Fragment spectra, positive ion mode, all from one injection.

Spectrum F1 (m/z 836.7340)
strong (>30%): 88.0766 88.1133 549.4867 [C35H65O4+] 551.5021 [C35H67O4+] 577.5164 [C37H69O4+]
medium (5-30%): 184.0732 523.4757 [C33H63O4+] 563.4643 [C35H63O5+] 605.5471 [C39H73O4+] 819.7188
weak (<5%): 313.2735 579.5372 [C37H71O4+] 777.5194
Assignment: Tentative composition C51H98NO7+. (p = 0.67). It comes off at 9.8 min.

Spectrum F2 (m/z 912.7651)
strong (>30%): 601.5184 [C39H69O4+] 603.5341 [C39H71O4+] 912.7686 [C57H102NO7+ (precursor)]
medium (5-30%): 625.5155 [C41H69O4+] 895.7363 [C57H99O7+ loss of NH3]
weak (<5%): 88.1131 339.2896 575.5034 [C37H67O4+] 577.5156 599.5017 [C39H67O4+] 613.4781 615.4957 877.7242 [C57H97O6+ loss of H2O + NH3]
Assignment: Tentative composition C57H102NO7+. It comes off at 9.8 min.

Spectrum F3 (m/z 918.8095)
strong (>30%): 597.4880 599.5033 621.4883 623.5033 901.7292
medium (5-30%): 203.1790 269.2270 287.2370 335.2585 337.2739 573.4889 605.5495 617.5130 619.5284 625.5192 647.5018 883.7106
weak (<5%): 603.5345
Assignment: Tentative composition C57H108NO7+. Some main peaks are unassigned, so the spectrum may be mixed. It comes off at 9.8 min.

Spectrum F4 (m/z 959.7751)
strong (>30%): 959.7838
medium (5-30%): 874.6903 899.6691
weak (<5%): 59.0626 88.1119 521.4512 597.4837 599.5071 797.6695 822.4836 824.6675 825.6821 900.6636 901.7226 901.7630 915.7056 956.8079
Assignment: Tentative composition C61H103N2O6+. Another ion of the same compound would help confirm this. It comes off at 9.8 min.

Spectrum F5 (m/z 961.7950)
strong (>30%): 961.7974 [C61H105N2O6+ (precursor)]
medium (5-30%): 59.0635 876.7032 [C56H94NO6+ loss of C5H11N] 901.7192 [C58H95NO6+•] 903.7350 [C58H97NO6+•]
weak (<5%): 369.3535 [C27H45+] 370.3560 599.4863 599.5135 [C38H67N2O3+] 601.5261 810.7427 903.7911 [C59H103N2O4+ loss of C2H2O2] 908.7949 925.7146 925.7446 926.7896 [C61H102N2O4+•] 944.7634 944.7971
Assignment: Tentative composition C61H105N2O6+. Another ion of the same compound would help confirm this. (p = 0.68). It comes off at 10.0 min.

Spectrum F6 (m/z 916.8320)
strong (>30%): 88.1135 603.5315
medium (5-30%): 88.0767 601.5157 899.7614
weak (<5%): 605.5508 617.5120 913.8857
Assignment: Ion formula C58H110NO6+; adduct and structure open. It comes off at 10.1 min.

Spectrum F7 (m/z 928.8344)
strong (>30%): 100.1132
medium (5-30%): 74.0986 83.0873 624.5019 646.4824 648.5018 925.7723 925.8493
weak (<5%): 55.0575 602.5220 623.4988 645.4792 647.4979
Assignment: Tentative composition C59H110NO6+. (p = 0.57). It comes off at 10.1 min.

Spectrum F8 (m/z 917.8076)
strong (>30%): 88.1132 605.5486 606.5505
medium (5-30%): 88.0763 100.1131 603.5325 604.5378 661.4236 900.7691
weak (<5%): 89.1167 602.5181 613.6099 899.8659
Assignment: Fragments with one fitting formula: 100.1131 C6H14N+, 88.1132 C5H14N+, 88.0763 C4H10NO+. No confident formula. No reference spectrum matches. It comes off at 10.2 min.

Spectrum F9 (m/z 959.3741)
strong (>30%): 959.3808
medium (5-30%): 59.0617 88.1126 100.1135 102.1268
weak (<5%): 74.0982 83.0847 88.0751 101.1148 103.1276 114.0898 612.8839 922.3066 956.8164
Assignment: Fragments with one fitting formula: 102.1268 C6H16N+, 88.1126 C5H14N+, 88.0751 C4H10NO+, 83.0847 C6H11+. No confident formula. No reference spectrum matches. It comes off at 10.4 min.

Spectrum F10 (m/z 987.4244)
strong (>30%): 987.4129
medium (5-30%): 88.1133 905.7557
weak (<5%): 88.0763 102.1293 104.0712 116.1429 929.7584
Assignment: Fragments with one fitting formula: 116.1429 C7H18N+, 88.1133 C5H14N+, 88.0763 C4H10NO+. No confident formula. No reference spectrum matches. It comes off at 10.4 min.

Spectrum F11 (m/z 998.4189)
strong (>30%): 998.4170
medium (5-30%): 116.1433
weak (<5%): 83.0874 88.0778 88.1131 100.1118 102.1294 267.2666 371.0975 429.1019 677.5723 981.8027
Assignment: Fragments with one fitting formula: 116.1433 C7H18N+, 100.1118 C6H14N+, 88.1131 C5H14N+. No confident formula. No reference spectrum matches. It comes off at 10.4 min.

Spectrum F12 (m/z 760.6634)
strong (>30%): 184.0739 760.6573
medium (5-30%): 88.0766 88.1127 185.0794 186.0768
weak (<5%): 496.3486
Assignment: Fragments with one fitting formula: 88.1127 C5H14N+, 88.0766 C4H10NO+. No confident formula. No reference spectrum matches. It comes off at 10.5 min.

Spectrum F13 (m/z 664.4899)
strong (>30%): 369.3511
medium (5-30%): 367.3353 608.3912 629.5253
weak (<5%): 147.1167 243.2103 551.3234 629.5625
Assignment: Ranked ion formulas (unconfirmed): C37H66N3O7+ 0.10. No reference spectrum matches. It comes off at 10.7 min.

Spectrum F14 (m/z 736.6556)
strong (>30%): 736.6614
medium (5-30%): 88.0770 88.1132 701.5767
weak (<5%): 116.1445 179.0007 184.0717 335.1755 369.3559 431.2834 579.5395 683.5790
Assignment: Fragments with one fitting formula: 116.1445 C7H18N+, 88.1132 C5H14N+. No confident formula. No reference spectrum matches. It comes off at 10.7 min.

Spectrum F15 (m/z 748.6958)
strong (>30%): 100.1129 748.6956 [C51H90NO2+ (precursor)]
weak (<5%): 83.0866 [C6H11+] 319.1941 369.3515 370.3550
Assignment: Tentative composition C51H90NO2+. (p = 0.43). It comes off at 10.7 min.

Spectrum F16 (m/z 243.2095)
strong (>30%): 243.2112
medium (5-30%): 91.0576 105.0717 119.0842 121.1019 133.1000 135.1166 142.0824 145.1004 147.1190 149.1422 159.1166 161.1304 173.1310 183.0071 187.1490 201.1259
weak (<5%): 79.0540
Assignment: Ion formula C18H27+; adduct and structure open. A better scan would help confirm this. It comes off at 10.9 min.

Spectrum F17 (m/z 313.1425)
strong (>30%): 91.0554 [C7H7+] 149.0232 [C8H5O3+ loss of C11H16O] 313.1453 [C19H21O4+ (precursor)]
medium (5-30%): 65.0407 88.1140 105.0360 205.0868 [C12H13O3+ loss of C7H8O] 239.0750
Assignment: [M+H]+ of C19H20O4; probably Benzyl butyl phthalate, CCCCOC(=O)c1ccccc1C(=O)OCc1ccccc1 or a near isomer. Likely class: Benzene and substituted derivatives. (p = 0.81). It comes off at 11.0 min.
Possible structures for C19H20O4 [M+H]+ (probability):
Benzyl butyl phthalate, CCCCOC(=O)c1ccccc1C(=O)OCc1ccccc1 (0.45)
not listed (0.55)

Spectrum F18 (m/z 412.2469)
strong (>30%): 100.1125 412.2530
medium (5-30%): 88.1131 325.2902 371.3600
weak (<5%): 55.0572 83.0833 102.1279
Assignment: Fragments with one fitting formula: 102.1279 C6H16N+, 100.1125 C6H14N+, 88.1131 C5H14N+. Ranked ion formulas (unconfirmed): C25H34NO4+ 0.33; C18H39NO7P+ 0.08. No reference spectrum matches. It comes off at 11.0 min.

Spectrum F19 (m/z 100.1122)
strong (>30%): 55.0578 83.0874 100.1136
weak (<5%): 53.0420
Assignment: Ion formula C6H14N+; adduct and structure open. Possibly formed in the source. It comes off at 11.1 min.

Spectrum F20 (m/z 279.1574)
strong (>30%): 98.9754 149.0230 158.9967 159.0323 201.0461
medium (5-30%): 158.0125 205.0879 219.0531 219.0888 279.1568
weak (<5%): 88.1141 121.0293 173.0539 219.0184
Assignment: Likely calcium adduct ion: CaC10H27N2O4+. (p = 0.73). It comes off at 11.1 min.

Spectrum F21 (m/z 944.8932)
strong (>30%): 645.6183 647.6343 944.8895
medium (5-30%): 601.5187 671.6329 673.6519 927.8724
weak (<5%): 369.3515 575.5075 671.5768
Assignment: Mass differences fit NH3 to 927.8724. No confident formula. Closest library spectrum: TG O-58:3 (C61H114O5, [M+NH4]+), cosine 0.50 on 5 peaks; too weak to name it. It comes off at 11.4 min.

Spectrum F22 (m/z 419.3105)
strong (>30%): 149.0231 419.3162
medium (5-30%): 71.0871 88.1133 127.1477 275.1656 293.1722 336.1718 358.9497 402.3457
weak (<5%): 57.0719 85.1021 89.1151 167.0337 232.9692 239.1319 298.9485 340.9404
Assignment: Fragments with one fitting formula: 127.1477 C9H19+, 88.1133 C5H14N+, 85.1021 C6H13+. No confident formula. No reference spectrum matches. It comes off at 11.9 min.

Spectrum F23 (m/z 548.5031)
strong (>30%): 149.0591 [C9H9O2+] 419.3516 [C27H47O3+ loss of C8H19N] 475.4138 [C31H55O3+ loss of C4H11N] 548.5025 [C35H66NO3+ (precursor)]
medium (5-30%): 107.0494 [C7H7O+] 163.1112 [C11H15O+] 167.0702 [C9H11O3+] 531.4777 [C35H63O3+ loss of NH3]
weak (<5%): 88.1130 205.1234
Assignment: [M+NH4]+ of C35H62O3; probably Irganox 1076, CCCCCCCCCCCCCCCCCCOC(=O)CCc1cc(C(C)(C)C)c(O)c(C(C)(C)C)c1 or a near isomer. Likely class: Fatty Acyls. (p = 0.87). It comes off at 12.3 min.
Possible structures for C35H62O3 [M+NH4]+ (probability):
Irganox 1076, CCCCCCCCCCCCCCCCCCOC(=O)CCc1cc(C(C)(C)C)c(O)c(C(C)(C)C)c1 (0.45)
octadecyl 3-(2,3-ditert-butyl-4-hydroxyphenyl)propanoate, CCCCCCCCCCCCCCCCCCOC(=O)CCc1ccc(O)c(C(C)(C)C)c1C(C)(C)C (0.03)
not listed (0.52)

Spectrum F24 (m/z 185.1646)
strong (>30%): 84.0818 [C5H10N+ loss of C5H11NO] 185.1642 [C10H21N2O+ (precursor)]
medium (5-30%): 58.0678 84.0447 [C4H6NO+ loss of C6H15N] 100.1126 [C6H14N+ loss of C4H7NO] 125.9618 126.0905 [C7H12NO+ loss of C3H9N] 143.0814 167.9709
weak (<5%): 55.0585 83.0855 [C6H11+ loss of C4H10N2O] 101.1091 108.0792 143.1188 [C7H15N2O+ loss of C3H6] 167.0737 167.1059 168.0802
Assignment: Tentative composition C10H21N2O+. (p = 0.89). It comes off at 12.5 min.

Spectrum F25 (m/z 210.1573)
strong (>30%): 126.0661 [C5H8N3O+ loss of C6H12] 168.1127 [C8H14N3O+ loss of C3H6] 210.1597 [C11H20N3O+ (precursor)]
medium (5-30%): 59.0515 109.0402 [C5H5N2O+ loss of C6H15N] 127.9523 151.0845 151.1228 [C9H15N2+ loss of C2H5NO] 193.1436
weak (<5%): 85.0405 [C3H5N2O+ loss of C8H15N] 95.9617 103.0386 108.0555 [C5H6N3+ loss of C6H14O] 117.0909 150.0249 168.0414 168.0772 168.1521
Assignment: Likely formula C11H19N3O ([M+H]+, ion C11H20N3O+). (p = 0.79). It comes off at 13.4 min.

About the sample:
Source: Homo sapiens
This injection: clinical group: scleroderma, low risk of PAH; treatment: peak exercise; material: plasma; method: reversed-phase LC-MS, positive mode, QTOF
Dataset: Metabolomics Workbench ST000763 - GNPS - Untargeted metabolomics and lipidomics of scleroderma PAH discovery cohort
